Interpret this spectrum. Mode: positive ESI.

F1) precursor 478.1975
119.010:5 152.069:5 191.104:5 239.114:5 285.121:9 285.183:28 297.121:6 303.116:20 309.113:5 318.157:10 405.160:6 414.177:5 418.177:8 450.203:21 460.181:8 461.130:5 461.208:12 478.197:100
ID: Losses from the precursor: CO to 450.203, C2H4O2 to 418.177. Formula candidates: C21H33N3NaO6S+ 0.09. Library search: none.

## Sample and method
Organism: Homo sapiens
Mass spectrometer: 6545 Q-TOF LC/MS
Dataset: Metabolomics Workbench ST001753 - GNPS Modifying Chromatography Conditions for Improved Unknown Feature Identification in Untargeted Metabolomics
Keywords: GNPS
MassIVE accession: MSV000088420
